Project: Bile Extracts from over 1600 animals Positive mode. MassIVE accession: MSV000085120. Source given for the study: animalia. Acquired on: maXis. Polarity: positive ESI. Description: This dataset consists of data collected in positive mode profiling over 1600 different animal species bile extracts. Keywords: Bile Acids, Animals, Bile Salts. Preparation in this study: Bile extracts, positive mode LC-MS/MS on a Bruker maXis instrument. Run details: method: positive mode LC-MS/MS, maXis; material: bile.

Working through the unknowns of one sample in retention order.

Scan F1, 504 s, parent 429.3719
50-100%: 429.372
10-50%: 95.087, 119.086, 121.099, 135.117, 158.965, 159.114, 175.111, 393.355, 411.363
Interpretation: The ion is C29H49O2+.

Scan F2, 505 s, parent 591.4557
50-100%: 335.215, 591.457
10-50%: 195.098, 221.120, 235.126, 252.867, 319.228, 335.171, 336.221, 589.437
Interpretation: Best ion formula, uncertain: C36H63O6+. A better scan would help confirm this. Much of the strong signal is not assigned to this ion.

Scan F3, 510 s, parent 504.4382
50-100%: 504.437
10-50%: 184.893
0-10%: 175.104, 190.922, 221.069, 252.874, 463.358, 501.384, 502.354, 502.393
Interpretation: The ion is C30H59NNaO3+. This ion alone may not settle the call.

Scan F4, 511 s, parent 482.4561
50-100%: 208.205 [C14H26N+]
10-50%: 196.207 [C13H26N+], 226.214 [C14H28NO+]
0-10%: 209.211, 227.214, 441.305, 442.319
Interpretation: Likely formula C30H59NO3 ([M+H]+, ion C30H60NO3+). Class: Sphingolipids. A better scan would help confirm this. (p = 0.92)

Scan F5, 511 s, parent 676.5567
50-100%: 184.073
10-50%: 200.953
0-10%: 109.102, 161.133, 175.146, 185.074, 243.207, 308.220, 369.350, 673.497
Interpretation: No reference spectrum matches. Formula: undetermined. Fragments with one fitting formula: 161.133 C12H17+, 109.102 C8H13+.

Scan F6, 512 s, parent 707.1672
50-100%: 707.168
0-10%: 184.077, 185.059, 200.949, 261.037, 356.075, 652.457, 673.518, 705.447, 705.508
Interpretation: Reads as siloxane background ion. A better scan would help confirm this. (p = 0.93)

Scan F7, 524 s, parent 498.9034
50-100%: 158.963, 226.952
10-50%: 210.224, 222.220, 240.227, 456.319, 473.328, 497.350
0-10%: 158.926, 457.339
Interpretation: Reads as inorganic or metal-containing ion. A better scan would help confirm this. (p = 0.75)

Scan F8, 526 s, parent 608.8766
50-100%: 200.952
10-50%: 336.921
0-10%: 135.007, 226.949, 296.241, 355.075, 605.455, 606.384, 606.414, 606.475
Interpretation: Reads as inorganic or metal-containing ion. (p = 0.80)

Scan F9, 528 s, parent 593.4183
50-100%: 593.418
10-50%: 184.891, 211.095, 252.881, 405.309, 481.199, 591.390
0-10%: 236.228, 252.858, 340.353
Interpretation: The ion is C36H58NaO5+. A better scan would help confirm this.

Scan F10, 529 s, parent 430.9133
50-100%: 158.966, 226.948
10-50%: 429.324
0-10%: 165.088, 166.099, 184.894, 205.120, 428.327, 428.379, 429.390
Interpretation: Reads as inorganic or metal-containing ion. (p = 0.80)

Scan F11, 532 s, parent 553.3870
50-100%: 313.177 [C15H30NaO3S+]
10-50%: 314.181, 553.389 [C30H58NaO5S+ (precursor)]
0-10%: 263.150, 263.202 [C14H31O2S+], 312.157, 313.053, 315.183, 485.340, 550.617
Interpretation: Best ion formula, uncertain: C30H58NaO5S+. (p = 0.71).
Structure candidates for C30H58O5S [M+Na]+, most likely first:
- Didodecyl 3,3'-sulphinylbispropionate, CCCCCCCCCCCCOC(=O)CC[S+]([O-])CCC(=O)OCCCCCCCCCCCC: 0.37
- something else: 0.63

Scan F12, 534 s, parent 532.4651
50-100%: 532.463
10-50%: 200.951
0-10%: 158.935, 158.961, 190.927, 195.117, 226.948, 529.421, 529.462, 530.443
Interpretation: The ion is C32H63NNaO3+. This ion alone may not settle the call.

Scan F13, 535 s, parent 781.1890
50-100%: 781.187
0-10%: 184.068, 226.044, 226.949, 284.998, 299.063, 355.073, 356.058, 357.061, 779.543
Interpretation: Reads as siloxane background ion. A better scan would help confirm this. (p = 0.93)

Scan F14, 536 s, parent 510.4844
50-100%: 236.236 [C16H30N+]
10-50%: 208.206 [C14H26N+], 224.238 [C15H30N+], 237.239, 254.248 [C16H32NO+]
0-10%: 196.209, 209.209, 226.218, 255.252, 508.575
Interpretation: Probably Cer 32:1;O2, C32H63NO3, as [M+H]+. (p = 0.81)

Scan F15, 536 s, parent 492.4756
50-100%: 236.238 [C16H30N+]
10-50%: 208.206 [C14H26N+], 224.241, 237.227, 254.248 [C16H32NO+]
0-10%: 158.967, 184.889, 209.213, 236.180, 490.415
Interpretation: Best ion formula, uncertain: C32H62NO2+. (p = 0.66)

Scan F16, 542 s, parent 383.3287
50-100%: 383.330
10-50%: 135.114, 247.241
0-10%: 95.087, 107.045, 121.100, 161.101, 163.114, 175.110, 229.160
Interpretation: Best ion formula, uncertain: C27H43O+.

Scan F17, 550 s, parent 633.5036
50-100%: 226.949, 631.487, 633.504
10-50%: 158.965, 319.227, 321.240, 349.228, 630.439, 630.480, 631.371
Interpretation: Best ion formula, uncertain: C37H70NaO6+. A better scan would help confirm this.

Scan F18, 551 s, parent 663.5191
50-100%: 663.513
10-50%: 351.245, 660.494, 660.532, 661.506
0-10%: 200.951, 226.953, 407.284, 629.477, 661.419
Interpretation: Best ion formula, uncertain: C38H72NaO7+. A better scan would help confirm this.

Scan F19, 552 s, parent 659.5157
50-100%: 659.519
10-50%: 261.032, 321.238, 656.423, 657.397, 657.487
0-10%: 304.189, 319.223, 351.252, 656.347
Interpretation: Best ion formula, uncertain: C39H72NaO6+. A better scan would help confirm this.

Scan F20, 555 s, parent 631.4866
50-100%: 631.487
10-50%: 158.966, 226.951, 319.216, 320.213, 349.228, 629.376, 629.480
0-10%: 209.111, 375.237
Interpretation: The ion is C37H68NaO6+. A better scan would help confirm this.

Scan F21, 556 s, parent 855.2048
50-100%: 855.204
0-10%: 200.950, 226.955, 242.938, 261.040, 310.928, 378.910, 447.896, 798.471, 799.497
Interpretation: Best ion formula, uncertain: C42H40NaO18+. A better scan would help confirm this.

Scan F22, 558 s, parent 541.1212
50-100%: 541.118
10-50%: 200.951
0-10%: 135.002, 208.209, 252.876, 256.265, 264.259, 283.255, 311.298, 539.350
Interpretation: Reads as siloxane background ion. A better scan would help confirm this. (p = 0.86)

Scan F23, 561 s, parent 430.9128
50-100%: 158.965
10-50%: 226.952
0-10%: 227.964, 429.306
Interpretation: Reads as inorganic or metal-containing ion. (p = 0.80)

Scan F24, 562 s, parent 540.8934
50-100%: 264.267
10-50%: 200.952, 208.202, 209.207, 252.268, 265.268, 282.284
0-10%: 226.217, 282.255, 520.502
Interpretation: Reads as inorganic or metal-containing ion. A better scan would help confirm this. (p = 0.74)

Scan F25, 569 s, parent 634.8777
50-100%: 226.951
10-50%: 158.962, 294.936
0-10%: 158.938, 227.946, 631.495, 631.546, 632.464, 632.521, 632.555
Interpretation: Reads as inorganic or metal-containing ion. A better scan would help confirm this. (p = 0.78)

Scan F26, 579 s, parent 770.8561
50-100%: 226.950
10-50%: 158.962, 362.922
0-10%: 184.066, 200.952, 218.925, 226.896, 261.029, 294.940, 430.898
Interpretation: Probably not a sample metabolite as such: salt cluster ion, C11H7O18F6Na10+. (p = 0.90)

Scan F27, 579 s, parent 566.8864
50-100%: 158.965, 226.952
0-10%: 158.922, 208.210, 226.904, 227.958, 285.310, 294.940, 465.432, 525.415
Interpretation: Reads as inorganic or metal-containing ion. (p = 0.80)

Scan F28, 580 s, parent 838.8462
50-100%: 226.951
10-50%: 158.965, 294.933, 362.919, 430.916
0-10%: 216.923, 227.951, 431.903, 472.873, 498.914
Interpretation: Probably not a sample metabolite as such: salt cluster ion, C12H8O20F6Na11+. (p = 0.89)

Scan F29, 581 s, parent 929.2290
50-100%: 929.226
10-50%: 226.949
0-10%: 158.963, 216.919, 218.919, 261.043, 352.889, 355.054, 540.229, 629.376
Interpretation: Reads as siloxane background ion. A better scan would help confirm this. (p = 0.93)

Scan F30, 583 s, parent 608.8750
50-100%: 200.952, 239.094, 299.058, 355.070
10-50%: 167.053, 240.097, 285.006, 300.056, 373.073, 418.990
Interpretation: Probably not a sample metabolite as such: salt cluster ion, C7H9N2O18Na7K+. (p = 0.79)

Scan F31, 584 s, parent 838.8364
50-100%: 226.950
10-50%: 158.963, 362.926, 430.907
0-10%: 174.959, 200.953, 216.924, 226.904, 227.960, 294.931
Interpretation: Probably not a sample metabolite as such: salt cluster ion, C9H8O17F12P2Na7+. (p = 0.76)

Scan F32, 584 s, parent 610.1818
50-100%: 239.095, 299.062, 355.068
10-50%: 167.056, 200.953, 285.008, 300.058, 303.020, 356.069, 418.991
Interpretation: Reads as siloxane background ion. A better scan would help confirm this. (p = 0.93)

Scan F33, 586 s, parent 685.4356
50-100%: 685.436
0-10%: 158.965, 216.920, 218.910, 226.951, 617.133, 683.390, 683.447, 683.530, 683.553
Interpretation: The ion is C42H63NaO4P+. This ion alone may not settle the call.

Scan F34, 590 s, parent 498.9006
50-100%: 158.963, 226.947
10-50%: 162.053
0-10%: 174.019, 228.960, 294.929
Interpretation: Reads as inorganic or metal-containing ion. (p = 0.80)
